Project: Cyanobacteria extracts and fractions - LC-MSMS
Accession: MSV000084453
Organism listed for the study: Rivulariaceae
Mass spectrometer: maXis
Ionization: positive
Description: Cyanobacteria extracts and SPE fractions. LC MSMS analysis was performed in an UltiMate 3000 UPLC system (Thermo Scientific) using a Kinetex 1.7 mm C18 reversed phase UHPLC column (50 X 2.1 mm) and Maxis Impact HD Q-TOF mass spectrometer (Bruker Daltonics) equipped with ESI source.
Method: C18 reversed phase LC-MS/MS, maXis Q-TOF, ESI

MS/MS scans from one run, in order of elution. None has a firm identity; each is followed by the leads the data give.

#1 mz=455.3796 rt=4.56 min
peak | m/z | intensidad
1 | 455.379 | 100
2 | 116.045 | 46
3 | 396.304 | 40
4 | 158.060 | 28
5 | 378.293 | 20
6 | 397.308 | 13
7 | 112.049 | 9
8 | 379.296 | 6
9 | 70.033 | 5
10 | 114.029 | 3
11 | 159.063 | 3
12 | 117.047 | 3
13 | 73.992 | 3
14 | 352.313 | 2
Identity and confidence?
Neutral losses: C3H9N to 396.304. Fragments with one fitting formula: 112.049 C4H6N3O+. No confident formula. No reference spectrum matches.

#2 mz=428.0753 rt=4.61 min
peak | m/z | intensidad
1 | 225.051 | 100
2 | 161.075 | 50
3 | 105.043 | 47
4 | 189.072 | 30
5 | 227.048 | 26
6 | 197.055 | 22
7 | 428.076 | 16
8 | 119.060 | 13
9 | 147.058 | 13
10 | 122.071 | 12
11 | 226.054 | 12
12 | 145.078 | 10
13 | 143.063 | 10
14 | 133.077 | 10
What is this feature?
Fragments with one fitting formula: 119.060 C7H7N2+. No confident formula. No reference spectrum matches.

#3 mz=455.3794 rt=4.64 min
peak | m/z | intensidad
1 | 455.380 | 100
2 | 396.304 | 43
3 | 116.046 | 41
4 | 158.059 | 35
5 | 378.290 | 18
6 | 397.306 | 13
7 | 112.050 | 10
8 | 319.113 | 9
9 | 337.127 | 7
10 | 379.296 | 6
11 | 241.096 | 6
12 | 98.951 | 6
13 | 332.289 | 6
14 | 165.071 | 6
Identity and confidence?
Neutral losses: C3H9N to 396.304. Fragments with one fitting formula: 112.050 C4H6N3O+. No confident formula. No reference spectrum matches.

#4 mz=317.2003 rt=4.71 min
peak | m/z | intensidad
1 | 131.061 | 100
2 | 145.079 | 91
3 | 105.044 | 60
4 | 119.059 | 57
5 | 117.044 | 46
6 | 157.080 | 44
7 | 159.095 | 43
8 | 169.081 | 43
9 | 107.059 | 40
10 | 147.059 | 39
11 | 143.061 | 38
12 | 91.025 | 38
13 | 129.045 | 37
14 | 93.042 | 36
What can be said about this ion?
No confident formula. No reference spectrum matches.

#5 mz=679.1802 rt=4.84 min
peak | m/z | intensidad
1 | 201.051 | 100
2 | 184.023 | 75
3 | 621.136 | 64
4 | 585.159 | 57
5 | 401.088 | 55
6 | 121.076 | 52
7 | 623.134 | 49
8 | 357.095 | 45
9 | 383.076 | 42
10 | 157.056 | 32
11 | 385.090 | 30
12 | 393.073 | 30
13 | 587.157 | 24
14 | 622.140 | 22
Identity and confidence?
Tentative formulas, best first: C33H31N2O14+, score 0.13. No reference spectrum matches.

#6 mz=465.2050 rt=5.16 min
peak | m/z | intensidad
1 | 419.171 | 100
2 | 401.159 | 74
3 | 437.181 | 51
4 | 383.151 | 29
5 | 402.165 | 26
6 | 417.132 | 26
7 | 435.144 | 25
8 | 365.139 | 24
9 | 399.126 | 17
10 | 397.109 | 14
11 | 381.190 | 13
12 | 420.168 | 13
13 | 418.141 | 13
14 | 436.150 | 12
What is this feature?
Tentative formulas, best first: C26H29N2O6+, score 0.10. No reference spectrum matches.

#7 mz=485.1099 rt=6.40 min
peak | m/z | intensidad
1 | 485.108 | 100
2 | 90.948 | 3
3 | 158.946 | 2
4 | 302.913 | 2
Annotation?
Best ion formula, uncertain: C22H22NaO11+. A better scan would help confirm this.

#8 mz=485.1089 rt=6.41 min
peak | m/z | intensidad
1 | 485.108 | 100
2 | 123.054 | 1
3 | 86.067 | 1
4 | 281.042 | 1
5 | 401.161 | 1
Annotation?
Best ion formula, uncertain: C22H22NaO11+. A better scan would help confirm this.

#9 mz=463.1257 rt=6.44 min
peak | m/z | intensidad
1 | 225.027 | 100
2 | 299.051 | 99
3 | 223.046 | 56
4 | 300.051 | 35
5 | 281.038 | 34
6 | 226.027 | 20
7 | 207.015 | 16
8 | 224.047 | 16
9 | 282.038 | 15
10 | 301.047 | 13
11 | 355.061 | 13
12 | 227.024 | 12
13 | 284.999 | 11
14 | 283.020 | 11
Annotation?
Tentative formulas, best first: C16H24N4O10P+, score 0.09. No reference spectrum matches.

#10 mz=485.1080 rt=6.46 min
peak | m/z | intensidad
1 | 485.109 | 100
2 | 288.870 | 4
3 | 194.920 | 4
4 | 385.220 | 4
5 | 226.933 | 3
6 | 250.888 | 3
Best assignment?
Best ion formula, uncertain: C22H22NaO11+. A better scan would help confirm this.

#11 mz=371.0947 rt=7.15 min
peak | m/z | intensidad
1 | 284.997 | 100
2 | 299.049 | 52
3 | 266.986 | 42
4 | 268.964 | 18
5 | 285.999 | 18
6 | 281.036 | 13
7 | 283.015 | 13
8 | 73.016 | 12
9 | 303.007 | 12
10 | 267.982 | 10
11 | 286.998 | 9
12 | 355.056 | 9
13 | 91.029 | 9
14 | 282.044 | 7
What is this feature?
Probably not a sample metabolite as such: iron adduct ion, FeC14H23N2O6+. A better scan would help confirm this. (p = 0.61)

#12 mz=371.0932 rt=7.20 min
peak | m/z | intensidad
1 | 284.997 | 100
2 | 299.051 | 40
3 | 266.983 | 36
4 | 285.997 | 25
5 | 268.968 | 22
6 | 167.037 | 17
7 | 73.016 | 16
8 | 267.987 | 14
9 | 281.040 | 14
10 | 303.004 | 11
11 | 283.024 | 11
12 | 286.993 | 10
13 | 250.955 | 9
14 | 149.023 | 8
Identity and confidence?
Probably not a sample metabolite as such: iron adduct ion, FeC14H23N2O6+. A better scan would help confirm this. (p = 0.73)

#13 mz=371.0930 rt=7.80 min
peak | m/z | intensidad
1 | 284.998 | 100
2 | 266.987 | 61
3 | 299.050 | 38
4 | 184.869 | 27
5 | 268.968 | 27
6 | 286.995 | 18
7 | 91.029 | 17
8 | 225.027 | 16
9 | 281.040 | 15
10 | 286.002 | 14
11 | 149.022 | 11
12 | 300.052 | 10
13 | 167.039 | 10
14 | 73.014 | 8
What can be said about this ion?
Probably not a sample metabolite as such: iron adduct ion, FeC14H23N2O6+. A better scan would help confirm this. (p = 0.73)

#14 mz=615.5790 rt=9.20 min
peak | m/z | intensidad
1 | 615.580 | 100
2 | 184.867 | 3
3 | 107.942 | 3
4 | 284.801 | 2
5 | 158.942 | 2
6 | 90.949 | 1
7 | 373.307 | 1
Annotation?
Likely inorganic or metal-containing ion. (p = 0.80)

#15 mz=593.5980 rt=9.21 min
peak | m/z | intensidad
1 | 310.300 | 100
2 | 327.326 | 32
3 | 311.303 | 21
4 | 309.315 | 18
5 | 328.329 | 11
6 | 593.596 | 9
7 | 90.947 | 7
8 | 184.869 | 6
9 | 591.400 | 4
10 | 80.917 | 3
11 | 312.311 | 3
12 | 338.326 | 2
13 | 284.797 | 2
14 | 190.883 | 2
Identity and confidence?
Tentative formulas, best first: C38H77N2O2+, score 0.30. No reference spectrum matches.

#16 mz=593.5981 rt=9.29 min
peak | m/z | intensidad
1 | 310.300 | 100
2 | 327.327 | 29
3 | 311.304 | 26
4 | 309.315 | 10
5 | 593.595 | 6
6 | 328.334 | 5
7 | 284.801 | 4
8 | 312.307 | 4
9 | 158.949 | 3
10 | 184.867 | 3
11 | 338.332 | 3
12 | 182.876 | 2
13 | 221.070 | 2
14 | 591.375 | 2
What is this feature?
Tentative formulas, best first: C38H77N2O2+, score 0.21. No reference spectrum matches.

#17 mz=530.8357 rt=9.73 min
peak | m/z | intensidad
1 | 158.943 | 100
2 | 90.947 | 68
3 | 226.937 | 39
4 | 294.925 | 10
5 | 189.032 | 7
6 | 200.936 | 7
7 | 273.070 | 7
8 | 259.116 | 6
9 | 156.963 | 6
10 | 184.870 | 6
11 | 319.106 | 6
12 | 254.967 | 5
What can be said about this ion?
Likely inorganic or metal-containing ion. (p = 0.80)

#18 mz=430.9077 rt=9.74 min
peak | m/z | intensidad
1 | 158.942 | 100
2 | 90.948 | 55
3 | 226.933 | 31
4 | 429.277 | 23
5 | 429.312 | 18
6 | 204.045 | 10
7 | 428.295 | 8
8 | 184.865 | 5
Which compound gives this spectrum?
Likely inorganic or metal-containing ion. (p = 0.80)

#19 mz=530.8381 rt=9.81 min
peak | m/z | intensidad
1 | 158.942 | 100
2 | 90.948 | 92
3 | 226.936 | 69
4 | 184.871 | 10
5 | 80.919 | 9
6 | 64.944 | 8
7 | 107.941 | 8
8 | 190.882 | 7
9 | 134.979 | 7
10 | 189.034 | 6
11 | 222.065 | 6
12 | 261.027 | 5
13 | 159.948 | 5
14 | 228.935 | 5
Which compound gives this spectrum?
Likely inorganic or metal-containing ion. (p = 0.80)

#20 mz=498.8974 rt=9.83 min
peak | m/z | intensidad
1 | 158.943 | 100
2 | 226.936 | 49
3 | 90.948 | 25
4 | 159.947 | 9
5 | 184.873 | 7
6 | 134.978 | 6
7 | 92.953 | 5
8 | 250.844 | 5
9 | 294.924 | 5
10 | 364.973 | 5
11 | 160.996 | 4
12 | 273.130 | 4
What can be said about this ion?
Likely inorganic or metal-containing ion. (p = 0.80)

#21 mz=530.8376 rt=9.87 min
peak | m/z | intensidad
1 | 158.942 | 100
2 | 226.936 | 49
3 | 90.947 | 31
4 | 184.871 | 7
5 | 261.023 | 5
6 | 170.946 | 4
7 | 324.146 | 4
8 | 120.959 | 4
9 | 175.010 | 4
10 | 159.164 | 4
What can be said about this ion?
Likely inorganic or metal-containing ion. (p = 0.80)

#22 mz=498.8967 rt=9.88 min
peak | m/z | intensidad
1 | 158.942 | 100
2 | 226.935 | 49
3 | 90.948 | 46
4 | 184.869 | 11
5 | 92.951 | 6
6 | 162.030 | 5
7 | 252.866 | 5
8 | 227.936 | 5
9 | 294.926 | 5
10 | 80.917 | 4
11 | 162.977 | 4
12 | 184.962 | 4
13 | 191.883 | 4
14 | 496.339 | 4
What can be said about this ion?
Likely inorganic or metal-containing ion. (p = 0.80)

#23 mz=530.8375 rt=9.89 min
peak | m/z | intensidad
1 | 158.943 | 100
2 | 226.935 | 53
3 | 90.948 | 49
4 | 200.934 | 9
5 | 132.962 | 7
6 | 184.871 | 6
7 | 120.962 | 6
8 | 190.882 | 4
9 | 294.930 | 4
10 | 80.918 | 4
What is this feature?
Likely inorganic or metal-containing ion. (p = 0.80)

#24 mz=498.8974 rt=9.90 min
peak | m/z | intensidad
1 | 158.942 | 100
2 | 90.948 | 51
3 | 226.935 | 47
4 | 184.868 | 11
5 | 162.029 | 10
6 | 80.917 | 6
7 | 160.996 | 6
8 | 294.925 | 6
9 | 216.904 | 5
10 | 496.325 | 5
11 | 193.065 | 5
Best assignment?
Likely inorganic or metal-containing ion. (p = 0.80)

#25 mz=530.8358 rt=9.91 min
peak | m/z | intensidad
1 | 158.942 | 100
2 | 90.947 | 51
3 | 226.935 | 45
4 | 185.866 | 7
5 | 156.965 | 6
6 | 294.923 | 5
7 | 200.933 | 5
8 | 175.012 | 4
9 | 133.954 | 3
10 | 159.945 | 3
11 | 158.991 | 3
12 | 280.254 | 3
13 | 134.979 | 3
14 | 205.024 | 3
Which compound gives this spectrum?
Likely inorganic or metal-containing ion. (p = 0.80)

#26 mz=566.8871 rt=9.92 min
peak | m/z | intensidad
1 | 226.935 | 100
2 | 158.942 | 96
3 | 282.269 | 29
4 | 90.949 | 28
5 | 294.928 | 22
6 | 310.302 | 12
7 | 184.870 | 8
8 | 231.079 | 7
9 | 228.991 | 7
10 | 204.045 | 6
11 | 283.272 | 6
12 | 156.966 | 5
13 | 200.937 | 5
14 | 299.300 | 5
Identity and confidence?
Likely inorganic or metal-containing ion. (p = 0.80)

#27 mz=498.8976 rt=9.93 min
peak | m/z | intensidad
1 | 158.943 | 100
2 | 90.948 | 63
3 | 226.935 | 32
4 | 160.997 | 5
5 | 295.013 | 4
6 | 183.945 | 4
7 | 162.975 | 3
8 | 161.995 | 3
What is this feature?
Likely inorganic or metal-containing ion. (p = 0.80)

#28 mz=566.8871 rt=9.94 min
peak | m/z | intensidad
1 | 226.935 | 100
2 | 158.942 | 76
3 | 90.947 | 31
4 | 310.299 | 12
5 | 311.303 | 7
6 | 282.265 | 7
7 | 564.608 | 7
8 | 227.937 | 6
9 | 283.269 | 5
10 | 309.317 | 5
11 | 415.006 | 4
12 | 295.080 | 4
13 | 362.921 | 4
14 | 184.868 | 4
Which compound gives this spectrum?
Likely inorganic or metal-containing ion. (p = 0.80)

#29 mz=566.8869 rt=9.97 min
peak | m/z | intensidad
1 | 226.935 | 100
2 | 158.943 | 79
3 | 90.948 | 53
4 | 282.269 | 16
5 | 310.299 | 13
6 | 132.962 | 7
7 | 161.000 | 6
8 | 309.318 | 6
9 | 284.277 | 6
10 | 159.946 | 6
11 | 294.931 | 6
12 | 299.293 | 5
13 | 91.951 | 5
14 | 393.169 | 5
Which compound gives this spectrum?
Likely inorganic or metal-containing ion. (p = 0.80)
